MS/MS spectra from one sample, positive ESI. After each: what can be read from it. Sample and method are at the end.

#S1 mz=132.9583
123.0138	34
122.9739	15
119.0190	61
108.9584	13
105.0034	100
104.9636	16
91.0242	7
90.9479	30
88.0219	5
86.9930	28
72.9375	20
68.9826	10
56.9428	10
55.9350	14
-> Losses from the precursor: CO to 104.9636, C2H2O to 90.9479, C2H4O2 to 72.9375. No confident formula. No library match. Retention 800 s.

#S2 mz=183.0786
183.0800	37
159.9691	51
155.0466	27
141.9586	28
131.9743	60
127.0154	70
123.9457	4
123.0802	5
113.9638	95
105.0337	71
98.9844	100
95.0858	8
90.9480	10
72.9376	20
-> The ion is C6H16O4P+. A better scan would help confirm this. Some main peaks are unassigned, so the spectrum may be mixed. Retention 794 s.

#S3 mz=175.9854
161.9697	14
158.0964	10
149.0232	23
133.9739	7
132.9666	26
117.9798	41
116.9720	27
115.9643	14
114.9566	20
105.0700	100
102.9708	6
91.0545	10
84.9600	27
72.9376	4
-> Losses from the precursor: C2H4O2 to 115.9643. No confident formula. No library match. Retention 794 s.

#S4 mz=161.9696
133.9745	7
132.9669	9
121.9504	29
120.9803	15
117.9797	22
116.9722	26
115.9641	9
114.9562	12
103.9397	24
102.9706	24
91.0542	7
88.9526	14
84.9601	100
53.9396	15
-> Likely inorganic or metal-containing ion. Retention 790 s.

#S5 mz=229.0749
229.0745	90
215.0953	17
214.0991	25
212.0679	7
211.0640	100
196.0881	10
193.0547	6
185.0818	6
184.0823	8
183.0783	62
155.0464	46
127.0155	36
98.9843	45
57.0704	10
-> Losses from the precursor: H2O to 211.0640. Small ions: 57.0704 C4H9+. No confident formula. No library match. Retention 805 s.

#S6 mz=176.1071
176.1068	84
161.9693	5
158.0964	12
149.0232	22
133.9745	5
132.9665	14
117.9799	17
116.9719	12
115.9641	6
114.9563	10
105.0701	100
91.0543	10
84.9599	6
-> Ion C11H14NO+, likely [M+H]+ of C11H13NO; structure open. Retention 791 s.
Fragment ions: 176.1068 C11H14NO+ precursor | 158.0964 C11H12N+ (loss of H2O) | 105.0701 C8H9+ (loss of C3H5NO) | 91.0543 C7H7+ (loss of C4H7NO)

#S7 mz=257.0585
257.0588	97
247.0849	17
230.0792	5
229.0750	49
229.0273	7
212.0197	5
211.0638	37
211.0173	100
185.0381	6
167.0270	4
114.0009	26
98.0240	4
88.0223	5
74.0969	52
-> Losses from the precursor: C2H6O to 211.0173. No confident formula. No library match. Retention 802 s.

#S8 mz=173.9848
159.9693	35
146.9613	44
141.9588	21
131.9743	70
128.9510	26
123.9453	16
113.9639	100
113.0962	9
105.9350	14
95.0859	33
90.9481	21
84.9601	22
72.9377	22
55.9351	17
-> Likely inorganic or metal-containing ion. Retention 811 s.

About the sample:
Organism or sample type: Pavona decussata
Instrument: ThermoTM Q-ExactiveTM mass spectrometer
Preparation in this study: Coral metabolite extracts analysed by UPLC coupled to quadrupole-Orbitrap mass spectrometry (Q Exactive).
Material: coral
Project: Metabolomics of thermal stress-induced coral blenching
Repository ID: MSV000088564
